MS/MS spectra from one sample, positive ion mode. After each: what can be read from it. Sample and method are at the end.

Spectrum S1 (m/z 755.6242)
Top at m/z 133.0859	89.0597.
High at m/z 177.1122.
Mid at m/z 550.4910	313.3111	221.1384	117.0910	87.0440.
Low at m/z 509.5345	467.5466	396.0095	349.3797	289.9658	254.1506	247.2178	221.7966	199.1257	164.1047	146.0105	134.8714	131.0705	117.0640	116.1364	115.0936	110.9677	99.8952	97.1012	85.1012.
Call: Ion formula probably C44H84NO8+. The selected precursor is its M+1 isotope peak. (p = 0.70) The spectrum may be mixed. It comes off at 7.6 min. Collision energy 35.

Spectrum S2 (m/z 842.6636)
Top at m/z 133.0857	95.0855 [C7H11+]	89.0596.
High at m/z 828.2318	825.7056	589.4830 [C37H65O5+]	577.5124	266.1989	266.1384 [C14H20NO4+]	130.9738	109.1013 [C8H13+].
Mid at m/z 152.9474	121.1015	98.9636	97.1012 [C7H13+]	89.0625.
Call: Ion formula probably C48H93NO8P+. (p = 0.76). It comes off at 7.6 min. Collision energy 35.

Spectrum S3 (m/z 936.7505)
Top at m/z 293.2114 [C18H29O3+].
High at m/z 851.7121	645.4730	629.4783	605.4782 [C37H65O6+]	589.4832 [C37H65O5+]	575.5037 [C37H67O4+]	573.4883 [C37H65O4+]	135.1168	121.1011	109.1011 [C8H13+]	95.0855 [C7H11+].
Mid at m/z 867.7047	613.4830	591.4994 [C37H67O5+]	505.3900 [C31H53O5+]	491.3751	465.3576 [C28H49O5+]	277.2164 [C18H29O2+]	275.2010 [C18H27O2+]	261.2217 [C18H29O+]	149.1327 [C11H17+]	147.1168 [C11H15+]	133.1012	131.0856 [C10H11+]	119.0854 [C9H11+]	107.0854 [C8H11+]	105.0698 [C8H9+].
Call: Ion formula probably C55H102NO10+. This ion alone may not settle the call. (p = 0.61). It comes off at 7.6 min. Collision energy 35.

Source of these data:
Sample origin: Homo sapiens
Acquired on: Obitrap ID-X Tribrid
Clinical group: deceased body donor
Method: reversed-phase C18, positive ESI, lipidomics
Material: tibial bone
Time: 2-10 days (fresh, pre-placement)
Decomposition stage: Fresh
Project: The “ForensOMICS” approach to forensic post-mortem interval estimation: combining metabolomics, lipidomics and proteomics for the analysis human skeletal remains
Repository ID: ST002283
